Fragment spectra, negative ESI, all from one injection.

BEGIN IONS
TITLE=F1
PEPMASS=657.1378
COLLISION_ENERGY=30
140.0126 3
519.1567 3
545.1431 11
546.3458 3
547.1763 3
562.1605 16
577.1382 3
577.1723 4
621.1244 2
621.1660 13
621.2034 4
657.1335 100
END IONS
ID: Candidate ion formulas, none certain: C29H34ClO13S-, score 0.08. The spectrum may be mixed. Eluted at 2.7 min.

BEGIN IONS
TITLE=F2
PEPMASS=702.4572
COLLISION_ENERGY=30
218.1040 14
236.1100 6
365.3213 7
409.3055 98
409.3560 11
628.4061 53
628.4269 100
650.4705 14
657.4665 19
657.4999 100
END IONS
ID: Tentative composition C40H64NO9-. This scan alone may not settle the call. Eluted at 2.8 min.
Fragment ions: 218.1040: C9H16NO5-; 365.3213: C27H41-
Structure candidates for C38H61NO7 [M+CH3COO]-, most likely first: CCC=CCC=CCC=CCC=CCC=CCC=CCC=CCCCCCC(=O)OCC(O)COC(OCC[N+](C)(C)C)C(=O)[O-]: 0.30; none of these: 0.70

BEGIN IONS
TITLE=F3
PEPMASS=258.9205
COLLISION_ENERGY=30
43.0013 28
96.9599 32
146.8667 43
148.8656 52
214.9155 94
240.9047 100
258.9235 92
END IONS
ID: Likely inorganic or metal-containing ion. Eluted at 2.8 min.

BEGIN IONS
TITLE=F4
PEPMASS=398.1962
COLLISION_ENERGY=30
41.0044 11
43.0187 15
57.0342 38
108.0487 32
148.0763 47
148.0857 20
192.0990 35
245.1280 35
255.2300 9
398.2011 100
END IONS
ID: Small ions: 57.0342 C3H5O-, 43.0187 C2H3O-, 41.0044 C2HO-. Eluted at 2.8 min.

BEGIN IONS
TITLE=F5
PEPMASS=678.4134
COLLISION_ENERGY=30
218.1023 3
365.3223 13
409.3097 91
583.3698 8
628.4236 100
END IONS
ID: [M+Cl]- of C38H61NO7; a weak lead is CCC=CCC=CCC=CCC=CCC=CCC=CCC=CCCCCCC(=O)OCC(O)COC(OCC[N+](C)(C)C)C(=O)[O-] or something close to it. Eluted at 2.8 min.
Fragment ions: 365.3223: C27H41-; 628.4236: C37H58NO7- loss of CH3Cl

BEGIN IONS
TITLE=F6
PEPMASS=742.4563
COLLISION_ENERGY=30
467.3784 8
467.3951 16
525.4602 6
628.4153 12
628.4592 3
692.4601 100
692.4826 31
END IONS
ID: Tentative composition C40H70ClNO7P-. This scan alone may not settle the call. Eluted at 2.8 min.

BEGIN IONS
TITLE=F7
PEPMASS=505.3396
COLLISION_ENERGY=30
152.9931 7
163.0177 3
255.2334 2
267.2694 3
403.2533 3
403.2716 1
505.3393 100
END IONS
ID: Candidate ion formulas, none certain: C27H45N4O5-, score 0.24. Eluted at 2.8 min.

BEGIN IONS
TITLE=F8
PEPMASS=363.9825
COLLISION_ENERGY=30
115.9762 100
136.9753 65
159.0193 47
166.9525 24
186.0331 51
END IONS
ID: Likely inorganic or metal-containing ion. This scan alone may not settle the call. The spectrum may be mixed. Eluted at 2.8 min.

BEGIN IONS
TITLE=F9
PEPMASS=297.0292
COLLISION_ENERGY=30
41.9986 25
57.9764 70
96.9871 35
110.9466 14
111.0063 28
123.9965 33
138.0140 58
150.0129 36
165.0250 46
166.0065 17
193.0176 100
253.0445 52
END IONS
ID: Candidate ion formulas, none certain: C10H9N4O5S-, score 0.63. The first would be C10H10N4O5S as [M-H]-. Assuming C10H9N4O5S-: assigned ions: 166.0065 C6H4N3OS-, 150.0129 C6H4N3S-, 123.9965 C4H2N3S-, 96.9871 C3HN2S-, 57.9764 CNS-, 41.9986 CNO-. Eluted at 2.9 min.

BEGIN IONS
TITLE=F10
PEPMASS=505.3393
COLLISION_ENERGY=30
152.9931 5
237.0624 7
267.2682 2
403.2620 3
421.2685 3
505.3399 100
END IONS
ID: Candidate ion formulas, none certain: C27H45N4O5-, score 0.21. Eluted at 2.9 min.

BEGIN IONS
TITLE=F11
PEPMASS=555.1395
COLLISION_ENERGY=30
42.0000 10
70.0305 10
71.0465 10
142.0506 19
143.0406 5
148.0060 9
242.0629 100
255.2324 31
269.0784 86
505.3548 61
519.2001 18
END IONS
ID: Small ions: 142.0506 C6H8NO3-, 70.0305 C3H4NO-. Eluted at 2.9 min.

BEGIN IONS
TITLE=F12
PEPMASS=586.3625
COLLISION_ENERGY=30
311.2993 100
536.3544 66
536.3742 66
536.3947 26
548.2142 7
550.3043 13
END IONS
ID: Tentative composition C28H58ClNO7P-. This scan alone may not settle the call. Some main peaks are unassigned, so the spectrum may be mixed. Eluted at 2.9 min.

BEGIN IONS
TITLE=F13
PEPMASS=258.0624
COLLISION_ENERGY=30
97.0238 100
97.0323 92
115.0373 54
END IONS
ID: Ion formula C10H12NO7-; adduct and structure open. This scan alone may not settle the call. Some main peaks are unassigned, so the spectrum may be mixed. The spectrum may be mixed. Eluted at 2.9 min.

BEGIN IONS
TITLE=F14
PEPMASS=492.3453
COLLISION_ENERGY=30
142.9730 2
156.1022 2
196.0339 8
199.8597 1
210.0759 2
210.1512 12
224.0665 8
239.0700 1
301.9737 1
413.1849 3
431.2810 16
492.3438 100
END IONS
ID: Tentatively the lipid LPE O-20:1 (C25H52NO6P, [M-H]-). This scan alone may not settle the call. Eluted at 2.9 min.
Fragment ions: 156.1022: C8H14NO2-; 210.1512: C12H20NO2-; 492.3438: precursor

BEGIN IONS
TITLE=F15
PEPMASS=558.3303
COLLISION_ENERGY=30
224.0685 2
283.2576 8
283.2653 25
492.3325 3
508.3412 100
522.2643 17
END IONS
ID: Tentative composition C26H54ClNO7P-. Eluted at 2.9 min.

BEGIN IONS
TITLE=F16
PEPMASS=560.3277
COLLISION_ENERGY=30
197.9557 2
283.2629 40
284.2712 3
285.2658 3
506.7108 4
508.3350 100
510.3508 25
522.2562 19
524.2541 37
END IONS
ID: Tentative composition C26H54ClNO7P-. The selected precursor is its M+2 isotope peak. Eluted at 2.9 min.

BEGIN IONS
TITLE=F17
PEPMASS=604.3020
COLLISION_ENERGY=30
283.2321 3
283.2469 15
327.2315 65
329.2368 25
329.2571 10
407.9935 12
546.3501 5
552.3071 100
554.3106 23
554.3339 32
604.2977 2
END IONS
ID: Tentatively the lipid LPC 22:6 (C30H50NO7P, [M+Cl]-). The selected precursor is its M+2 isotope peak. Eluted at 2.9 min.

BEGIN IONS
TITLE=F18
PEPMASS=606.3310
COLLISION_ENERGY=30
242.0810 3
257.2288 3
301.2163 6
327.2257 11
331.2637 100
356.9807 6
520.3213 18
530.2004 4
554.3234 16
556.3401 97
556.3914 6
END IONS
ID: Candidate ion formulas, none certain: C30H54ClNO7P-, score 0.13. Eluted at 2.9 min.

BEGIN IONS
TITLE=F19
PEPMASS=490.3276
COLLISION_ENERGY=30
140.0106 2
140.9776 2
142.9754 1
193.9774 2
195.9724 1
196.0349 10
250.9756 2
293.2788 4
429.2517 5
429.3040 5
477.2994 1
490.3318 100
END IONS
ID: Ion formula C25H49NO6P-; adduct and structure open. This scan alone may not settle the call. Eluted at 2.9 min.

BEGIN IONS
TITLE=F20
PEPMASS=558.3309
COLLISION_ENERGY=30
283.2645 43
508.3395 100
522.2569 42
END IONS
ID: Tentatively the lipid LPC 18:0 (C26H54NO7P, [M+Cl]-). Eluted at 2.9 min.
Fragment ions: 283.2645: C18H35O2-

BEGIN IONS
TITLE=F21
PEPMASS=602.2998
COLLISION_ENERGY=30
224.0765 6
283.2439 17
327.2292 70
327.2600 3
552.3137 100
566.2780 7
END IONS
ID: Ion formula C30H50ClNO7P-; adduct and structure open. Eluted at 2.9 min.

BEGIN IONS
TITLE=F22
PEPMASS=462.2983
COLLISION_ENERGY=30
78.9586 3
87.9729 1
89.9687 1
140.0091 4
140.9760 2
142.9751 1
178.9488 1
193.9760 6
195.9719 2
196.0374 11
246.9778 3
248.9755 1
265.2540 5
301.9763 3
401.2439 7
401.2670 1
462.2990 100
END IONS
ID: C23H45NO6P-; most likely C23H46NO6P as [M-H]-. No structure assigned. Class: Glycerophospholipids. Eluted at 2.9 min.
Fragment ions: 78.9586: O3P-; 142.9751: CH4O6P-; 196.0374: C5H11NO5P-; 265.2540: C18H33O- loss of C5H12NO5P; 401.2439: C21H38O5P- loss of C2H7NO; 462.2990: precursor

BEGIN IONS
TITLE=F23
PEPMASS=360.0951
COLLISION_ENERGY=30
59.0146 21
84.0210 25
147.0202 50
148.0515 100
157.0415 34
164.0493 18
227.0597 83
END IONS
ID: Small ions: 59.0146 C2H3O2-. Eluted at 2.9 min.

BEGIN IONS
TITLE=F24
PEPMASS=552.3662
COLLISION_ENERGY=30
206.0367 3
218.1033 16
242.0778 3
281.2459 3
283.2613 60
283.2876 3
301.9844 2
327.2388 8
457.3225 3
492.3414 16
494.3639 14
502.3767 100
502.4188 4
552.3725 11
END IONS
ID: Tentative composition C27H55NO8P-. This ion alone may not settle the call. Eluted at 2.9 min.
Fragment ions: 218.1033: C9H16NO5-; 283.2613: C18H35O2-; 492.3414: C25H51NO6P- loss of C2H4O2

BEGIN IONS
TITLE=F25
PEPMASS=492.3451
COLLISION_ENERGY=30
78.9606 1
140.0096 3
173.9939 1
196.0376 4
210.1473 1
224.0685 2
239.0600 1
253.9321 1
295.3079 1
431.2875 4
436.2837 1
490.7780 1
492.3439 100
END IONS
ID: Ion formula C25H51NO6P-; adduct and structure open. This scan alone may not settle the call. Eluted at 2.9 min.

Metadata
Instrument: ABI Sciex 6600 TripleTOF
Method: HILIC, negative mode
Run type: pooled QC
This injection: sample source: holobiont; chromatography: HILIC; ACQUITY UPLC BEH Amide (100 x 2.1mm,1.7um); material: Holobiont
Title: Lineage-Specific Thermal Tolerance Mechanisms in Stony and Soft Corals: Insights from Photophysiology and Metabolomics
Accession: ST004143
